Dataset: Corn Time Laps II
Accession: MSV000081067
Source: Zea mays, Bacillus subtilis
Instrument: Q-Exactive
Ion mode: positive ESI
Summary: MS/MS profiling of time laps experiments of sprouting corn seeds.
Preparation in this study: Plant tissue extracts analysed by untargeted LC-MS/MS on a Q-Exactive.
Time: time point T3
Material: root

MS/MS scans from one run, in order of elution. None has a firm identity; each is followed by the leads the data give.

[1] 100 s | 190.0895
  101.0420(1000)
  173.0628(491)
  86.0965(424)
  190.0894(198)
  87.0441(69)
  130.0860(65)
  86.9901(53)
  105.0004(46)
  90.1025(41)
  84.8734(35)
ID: Tentatively 2-(2-methylpropyl)-1,3-thiazolidine-4-carboxylic acid, CC(C)CC1NC(C(=O)O)CS1 (C8H15NO2S, [M+H]+).
Peak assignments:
- 86.0965 = C5H12N+
- 86.9901 = C3H3OS+
- 87.0441 = C4H7O2+
- 101.0420 = C5H9S+ loss of C3H7NO2
- 105.0004 = C3H5O2S+ loss of C5H11N
- 130.0860 = C6H12NO2+ loss of C2H4S
- 173.0628 = C8H13O2S+ loss of NH3
- 190.0894 = C8H16NO2S+ precursor
Chance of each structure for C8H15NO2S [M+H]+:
- 2-(2-methylpropyl)-1,3-thiazolidine-4-carboxylic acid, CC(C)CC1NC(C(=O)O)CS1 0.64
- 2-butan-2-yl-1,3-thiazolidine-4-carboxylic acid, CCC(C)C1NC(C(=O)O)CS1 0.05
- other 0.31

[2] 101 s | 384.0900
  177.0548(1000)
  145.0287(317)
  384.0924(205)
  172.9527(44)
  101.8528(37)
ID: Tentative composition C20H18NO5S+.
Peak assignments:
- 145.0287 = C9H5O2+
- 177.0548 = C10H9O3+
- 384.0924 = C20H18NO5S+ precursor

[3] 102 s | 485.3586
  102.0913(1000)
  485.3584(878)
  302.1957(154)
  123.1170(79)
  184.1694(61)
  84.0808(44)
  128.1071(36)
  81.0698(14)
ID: Likely CC1(C)CC(OC(=O)CCC(=O)OC2CC(C)(C)N(CCO)C(C)(C)C2)CC(C)(C)N1CCO (C26H48N2O6, [M+H]+).
Peak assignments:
- 84.0808 = C5H10N+ tetrahydropyridinium (piperidine type)
- 102.0913 = C5H12NO+
- 123.1170 = C9H15+
- 184.1694 = C11H22NO+ (*C1CC(C)(C)N(CCO)C(C)(C)C1)
- 302.1957 = C15H28NO5+ (*OC(=O)CCC(=O)OC1CC(C)(C)N(CCO)C(C)(C)C1)
- 485.3584 = C26H49N2O6+ precursor
Chance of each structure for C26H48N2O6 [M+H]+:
- CC1(C)CC(OC(=O)CCC(=O)OC2CC(C)(C)N(CCO)C(C)(C)C2)CC(C)(C)N1CCO 0.72
- CCON1C(C)(C)CC(OC(=O)CCC(=O)OC2CC(C)(C)N(OCC)C(C)(C)C2)CC1(C)C 0.04
- other 0.24

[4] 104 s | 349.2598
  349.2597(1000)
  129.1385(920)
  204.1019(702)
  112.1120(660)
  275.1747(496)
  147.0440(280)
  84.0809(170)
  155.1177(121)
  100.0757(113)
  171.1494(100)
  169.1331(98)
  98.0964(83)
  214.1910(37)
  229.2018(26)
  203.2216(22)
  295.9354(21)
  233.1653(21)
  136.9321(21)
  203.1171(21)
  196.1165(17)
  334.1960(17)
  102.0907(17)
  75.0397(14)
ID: Tentative composition C19H33N4O2+.
Peak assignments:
- 84.0809 = C5H10N+
- 98.0964 = C6H12N+
- 100.0757 = C5H10NO+
- 112.1120 = C7H14N+
- 129.1385 = C7H17N2+
- 147.0440 = C9H7O2+
- 155.1177 = C8H15N2O+
- 169.1331 = C9H17N2O+
- 171.1494 = C9H19N2O+
- 204.1019 = C12H14NO2+
- 214.1910 = C11H24N3O+
- 275.1747 = C16H23N2O2+ loss of C3H10N2
- 349.2597 = C19H33N4O2+ precursor
Chance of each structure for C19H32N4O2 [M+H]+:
- 8-(4-hydroxyphenyl)-1,5,9,13-tetrazacycloheptadecan-6-one, OC1=NCCCNCCCCNCCCNC(c2ccc(O)cc2)C1 (in silico) 0.09
- 8-(3-hydroxyphenyl)-1,5,9,13-tetrazacycloheptadecan-6-one, O=C1CC(c2cccc(O)c2)NCCCNCCCCNCCCN1 0.04
- NCCCNCCCCNCCCNC(=O)C=Cc1ccc(O)cc1 (in silico) 0.03
- other 0.84

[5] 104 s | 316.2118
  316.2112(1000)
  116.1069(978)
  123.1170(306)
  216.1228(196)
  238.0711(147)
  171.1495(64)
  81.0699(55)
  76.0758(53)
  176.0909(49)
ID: Ion C16H30NO5+, likely [M+H]+ of C16H29NO5; structure open.
Peak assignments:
- 76.0758 = C3H10NO+
- 81.0699 = C6H9+
- 116.1069 = C6H14NO+
- 123.1170 = C9H15+
- 176.0909 = C7H14NO4+
- 216.1228 = C10H18NO4+
- 316.2112 = C16H30NO5+ precursor

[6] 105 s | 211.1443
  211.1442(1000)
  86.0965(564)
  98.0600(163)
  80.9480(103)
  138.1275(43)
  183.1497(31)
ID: [M+H]+ of C11H18N2O2; a weak lead is Cyclo(proline-leucine), CC(C)CC1NC(=O)C2CCCN2C1=O or something close to it.
Peak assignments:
- 86.0965 = C5H12N+
- 98.0600 = C5H8NO+
- 138.1275 = C9H16N+ loss of C2H3NO2
- 183.1497 = C10H19N2O+ loss of CO
- 211.1442 = C11H19N2O2+ precursor
Chance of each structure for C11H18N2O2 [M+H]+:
- Cyclo(proline-leucine), CC(C)CC1NC(=O)C2CCCN2C1=O 0.44
- other 0.56

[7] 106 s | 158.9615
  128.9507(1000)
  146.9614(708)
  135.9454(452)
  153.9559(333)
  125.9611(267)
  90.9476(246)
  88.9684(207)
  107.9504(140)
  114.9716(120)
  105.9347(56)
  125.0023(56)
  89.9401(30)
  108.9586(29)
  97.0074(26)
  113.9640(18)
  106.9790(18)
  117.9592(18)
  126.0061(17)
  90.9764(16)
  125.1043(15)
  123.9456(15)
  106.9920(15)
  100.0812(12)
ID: Reads as inorganic or metal-containing ion.

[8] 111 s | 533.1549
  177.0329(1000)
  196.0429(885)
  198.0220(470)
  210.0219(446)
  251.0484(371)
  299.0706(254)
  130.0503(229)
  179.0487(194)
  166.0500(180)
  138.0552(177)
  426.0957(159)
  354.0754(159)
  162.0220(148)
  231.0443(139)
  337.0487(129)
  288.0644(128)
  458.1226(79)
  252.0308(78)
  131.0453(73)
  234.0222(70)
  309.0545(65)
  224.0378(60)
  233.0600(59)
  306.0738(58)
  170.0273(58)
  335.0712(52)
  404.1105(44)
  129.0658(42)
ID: Ion C20H29N4O11S+, likely [M+H]+ of C20H28N4O11S; structure open.
Peak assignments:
- 129.0658 = C5H9N2O2+
- 130.0503 = C5H8NO3+
- 131.0453 = C4H7N2O3+
- 138.0552 = C7H8NO2+
- 162.0220 = C5H8NO3S+
- 166.0500 = C8H8NO3+
- 170.0273 = C7H8NO2S+
- 196.0429 = C9H10NO2S+
- 198.0220 = C8H8NO3S+
- 210.0219 = C9H8NO3S+
- 224.0378 = C10H10NO3S+
- 234.0222 = C11H8NO3S+
- 309.0545 = C13H13N2O5S+
- 337.0487 = C14H13N2O6S+
- 354.0754 = C14H16N3O6S+
- 426.0957 = C17H20N3O8S+
- 458.1226 = C18H24N3O9S+ loss of C2H5NO2

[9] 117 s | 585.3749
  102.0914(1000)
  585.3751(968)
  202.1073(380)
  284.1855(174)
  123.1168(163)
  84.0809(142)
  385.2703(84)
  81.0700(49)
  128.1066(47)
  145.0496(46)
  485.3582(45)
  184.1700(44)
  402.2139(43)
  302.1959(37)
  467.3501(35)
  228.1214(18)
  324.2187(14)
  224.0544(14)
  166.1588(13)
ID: Tentative composition C30H53N2O9+.
Peak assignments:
- 81.0700 = C6H9+
- 84.0809 = C5H10N+
- 102.0914 = C5H12NO+
- 123.1168 = C9H15+
- 128.1066 = C7H14NO+
- 145.0496 = C6H9O4+
- 184.1700 = C11H22NO+
- 202.1073 = C9H16NO4+
- 284.1855 = C15H26NO4+
- 385.2703 = C20H37N2O5+
- 402.2139 = C19H32NO8+
- 485.3582 = C26H49N2O6+
- 585.3751 = C30H53N2O9+ precursor
Chance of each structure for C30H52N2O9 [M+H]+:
- CC1(C)CC(OC(=O)CCC(=O)OC2CC(C)(C)N(CCOC(=O)CCC(=O)O)C(C)(C)C2)CC(C)(C)N1CCO (in silico) 0.10
- other 0.90

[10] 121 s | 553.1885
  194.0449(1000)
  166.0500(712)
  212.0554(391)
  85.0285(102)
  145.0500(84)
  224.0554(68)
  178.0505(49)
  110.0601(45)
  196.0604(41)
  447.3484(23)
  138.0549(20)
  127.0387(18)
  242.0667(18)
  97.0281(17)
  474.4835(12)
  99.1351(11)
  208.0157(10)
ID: [M+NH4]+ of C21H29NO15; a weak lead is DIBOA dihexose, COc1ccc2c(c1)OC(OC1OC(CO)C(O)C(OC3OC(CO)C(O)C(O)C3O)C1O)C(=O)N2O or something close to it.
Peak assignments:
- 85.0285 = C4H5O2+
- 110.0601 = C6H8NO+
- 145.0500 = C6H9O4+
- 166.0500 = C8H8NO3+
- 178.0505 = C9H8NO3+
- 194.0449 = C9H8NO4+
- 196.0604 = C9H10NO4+
- 212.0554 = C9H10NO5+
- 224.0554 = C10H10NO5+
Chance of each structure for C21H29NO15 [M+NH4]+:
- DIBOA dihexose, COc1ccc2c(c1)OC(OC1OC(CO)C(O)C(OC3OC(CO)C(O)C(O)C3O)C1O)C(=O)N2O 0.26
- COc1ccc2c(c1)OC(OC1OC(CO)C(O)C(O)C1O)C(=O)N2OC1OC(CO)C(O)C(O)C1O 0.13
- COc1ccc2c(c1)OC(OC1OC(COC3OC(CO)C(O)C(O)C3O)C(O)C(O)C1O)C(=O)N2O (in silico) 0.05
- COc1ccc2c(c1)OC(OC1OC(CO)C(OC3OC(CO)C(O)C(O)C3O)C(O)C1O)C(=O)N2O (in silico) 0.03
- DIMBOA + O-Hex-Hex, COc1ccc2c(c1)OC(OC1OC(CO)C(O)C(O)C1OC1OC(CO)C(O)C(O)C1O)C(=O)N2O (in silico) 0.03
- other 0.50

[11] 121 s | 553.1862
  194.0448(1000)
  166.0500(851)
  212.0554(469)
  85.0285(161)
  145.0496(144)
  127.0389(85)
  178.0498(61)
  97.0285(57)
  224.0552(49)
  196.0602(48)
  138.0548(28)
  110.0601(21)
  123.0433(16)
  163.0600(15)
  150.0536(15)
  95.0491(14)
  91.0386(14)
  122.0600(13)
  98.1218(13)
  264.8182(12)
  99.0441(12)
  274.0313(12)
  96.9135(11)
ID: [M+NH4]+ of C21H29NO15; a weak lead is DIBOA dihexose, COc1ccc2c(c1)OC(OC1OC(CO)C(O)C(OC3OC(CO)C(O)C(O)C3O)C1O)C(=O)N2O or something close to it.
Peak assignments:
- 85.0285 = C4H5O2+
- 97.0285 = C5H5O2+
- 127.0389 = C6H7O3+
- 145.0496 = C6H9O4+
- 166.0500 = C8H8NO3+
- 178.0498 = C9H8NO3+
- 194.0448 = C9H8NO4+
- 196.0602 = C9H10NO4+
- 212.0554 = C9H10NO5+
- 224.0552 = C10H10NO5+
Chance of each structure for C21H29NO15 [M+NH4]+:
- DIBOA dihexose, COc1ccc2c(c1)OC(OC1OC(CO)C(O)C(OC3OC(CO)C(O)C(O)C3O)C1O)C(=O)N2O 0.26
- COc1ccc2c(c1)OC(OC1OC(CO)C(O)C(O)C1O)C(=O)N2OC1OC(CO)C(O)C(O)C1O 0.13
- COc1ccc2c(c1)OC(OC1OC(COC3OC(CO)C(O)C(O)C3O)C(O)C(O)C1O)C(=O)N2O (in silico) 0.05
- COc1ccc2c(c1)OC(OC1OC(CO)C(OC3OC(CO)C(O)C(O)C3O)C(O)C1O)C(=O)N2O (in silico) 0.03
- DIMBOA + O-Hex-Hex, COc1ccc2c(c1)OC(OC1OC(CO)C(O)C(O)C1OC1OC(CO)C(O)C(O)C1O)C(=O)N2O (in silico) 0.03
- other 0.50

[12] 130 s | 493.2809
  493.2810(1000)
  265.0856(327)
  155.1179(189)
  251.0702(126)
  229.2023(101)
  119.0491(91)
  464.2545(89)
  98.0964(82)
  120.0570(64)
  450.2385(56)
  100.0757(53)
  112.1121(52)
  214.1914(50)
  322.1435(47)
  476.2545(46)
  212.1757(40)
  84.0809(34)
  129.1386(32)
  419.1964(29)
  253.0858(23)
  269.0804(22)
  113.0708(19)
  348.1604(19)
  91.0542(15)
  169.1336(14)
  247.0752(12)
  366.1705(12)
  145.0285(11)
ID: [M+H]+ of C28H36N4O4; a weak lead is O=C1C2c3cc(ccc3OC2c2ccc(O)cc2)C2CC(O)=NCCCN1CCCCNCCCN2 or something close to it. Class: 2-arylbenzofuran flavonoids.
Peak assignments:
- 84.0809 = C5H10N+
- 91.0542 = C7H7+
- 98.0964 = C6H12N+
- 100.0757 = C5H10NO+
- 112.1121 = C7H14N+
- 113.0708 = C5H9N2O+
- 119.0491 = C8H7O+
- 120.0570 = C8H8O+•
- 129.1386 = C7H17N2+
- 155.1179 = C8H15N2O+
- 169.1336 = C9H17N2O+
- 212.1757 = C11H22N3O+
- 214.1914 = C11H24N3O+
- 229.2023 = C11H25N4O+
- 251.0702 = C16H11O3+
- 253.0858 = C16H13O3+
- 265.0856 = C17H13O3+
- 269.0804 = C16H13O4+
- 322.1435 = C20H20NO3+
- 348.1604 = C22H22NO3+
- 419.1964 = C25H27N2O4+ loss of C3H10N2
- 450.2385 = C26H32N3O4+ loss of C2H5N
- 464.2545 = C27H34N3O4+ loss of CH3N
- 476.2545 = C28H34N3O4+ loss of NH3
- 493.2810 = C28H37N4O4+ precursor
Chance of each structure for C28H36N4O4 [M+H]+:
- O=C1C2c3cc(ccc3OC2c2ccc(O)cc2)C2CC(O)=NCCCN1CCCCNCCCN2 0.35
- O=C1CC2NCCCNCCCCN(CCCN1)C(=O)C=Cc1ccc(O)c(c1)Oc1ccc2cc1 0.12
- O=C1CC2NCCCNCCCCN(CCCN1)C(=O)C1c3c(cccc32)OC1c1ccc(O)cc1 0.11
- O=C1CC2NCCCCNCCCN(CCCN1)C(=O)C1c3cc2ccc3OC1c1ccc(O)cc1 0.06
- other 0.36

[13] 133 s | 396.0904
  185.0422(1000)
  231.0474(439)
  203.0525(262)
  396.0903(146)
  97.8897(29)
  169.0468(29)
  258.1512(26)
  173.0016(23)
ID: [M+Na]+ of C15H19NO10; probably DIMBOA + O-Hex, COc1ccc2c(c1)OC(OC1OC(CO)C(O)C(O)C1O)C(=O)N2O or a near isomer.
Peak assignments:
- 185.0422 = C6H10NaO5+
- 203.0525 = C6H12NaO6+
- 231.0474 = C7H12NaO7+
- 396.0903 = C15H19NNaO10+ precursor
Chance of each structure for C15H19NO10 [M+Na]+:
- DIMBOA + O-Hex, COc1ccc2c(c1)OC(OC1OC(CO)C(O)C(O)C1O)C(=O)N2O 0.85
- other 0.15

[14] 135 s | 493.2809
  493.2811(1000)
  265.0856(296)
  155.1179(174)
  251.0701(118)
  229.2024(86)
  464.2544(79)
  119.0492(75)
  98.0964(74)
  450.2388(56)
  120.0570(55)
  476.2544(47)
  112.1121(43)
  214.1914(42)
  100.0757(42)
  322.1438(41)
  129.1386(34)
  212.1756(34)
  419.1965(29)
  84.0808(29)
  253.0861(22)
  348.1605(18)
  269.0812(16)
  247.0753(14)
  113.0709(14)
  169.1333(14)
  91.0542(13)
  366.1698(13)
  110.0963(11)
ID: [M+H]+ of C28H36N4O4; a weak lead is O=C1C2c3cc(ccc3OC2c2ccc(O)cc2)C2CC(O)=NCCCN1CCCCNCCCN2 or something close to it. Class: 2-arylbenzofuran flavonoids.
Peak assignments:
- 84.0808 = C5H10N+
- 91.0542 = C7H7+
- 98.0964 = C6H12N+
- 100.0757 = C5H10NO+
- 112.1121 = C7H14N+
- 113.0709 = C5H9N2O+
- 119.0492 = C8H7O+
- 120.0570 = C8H8O+•
- 129.1386 = C7H17N2+
- 155.1179 = C8H15N2O+
- 169.1333 = C9H17N2O+
- 212.1756 = C11H22N3O+
- 214.1914 = C11H24N3O+
- 229.2024 = C11H25N4O+
- 247.0753 = C17H11O2+
- 251.0701 = C16H11O3+
- 253.0861 = C16H13O3+
- 265.0856 = C17H13O3+
- 322.1438 = C20H20NO3+
- 348.1605 = C22H22NO3+
- 366.1698 = C22H24NO4+
- 419.1965 = C25H27N2O4+ loss of C3H10N2
- 450.2388 = C26H32N3O4+ loss of C2H5N
- 464.2544 = C27H34N3O4+ loss of CH3N
- 476.2544 = C28H34N3O4+ loss of NH3
- 493.2811 = C28H37N4O4+ precursor
Chance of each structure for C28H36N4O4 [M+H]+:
- O=C1C2c3cc(ccc3OC2c2ccc(O)cc2)C2CC(O)=NCCCN1CCCCNCCCN2 0.35
- O=C1CC2NCCCNCCCCN(CCCN1)C(=O)C=Cc1ccc(O)c(c1)Oc1ccc2cc1 0.12
- O=C1CC2NCCCNCCCCN(CCCN1)C(=O)C1c3c(cccc32)OC1c1ccc(O)cc1 0.11
- O=C1CC2NCCCCNCCCN(CCCN1)C(=O)C1c3cc2ccc3OC1c1ccc(O)cc1 0.06
- other 0.36

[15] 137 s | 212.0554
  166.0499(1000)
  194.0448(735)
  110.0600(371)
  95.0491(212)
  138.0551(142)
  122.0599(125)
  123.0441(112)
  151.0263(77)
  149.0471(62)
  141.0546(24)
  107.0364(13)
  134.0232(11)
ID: Likely DIMBOA, COc1ccc2c(c1)OC(O)C(=O)N2O (C9H9NO5, [M+H]+). Class: Benzoxazines.
Peak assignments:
- 95.0491 = C6H7O+
- 110.0600 = C6H8NO+
- 122.0599 = C7H8NO+ loss of C2H2O4
- 123.0441 = C7H7O2+ loss of C2H3NO3
- 138.0551 = C7H8NO2+ loss of C2H2O3
- 166.0499 = C8H8NO3+ loss of CH2O2
- 194.0448 = C9H8NO4+ loss of H2O
Chance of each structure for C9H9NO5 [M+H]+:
- DIMBOA, COc1ccc2c(c1)OC(O)C(=O)N2O 0.80
- other 0.20
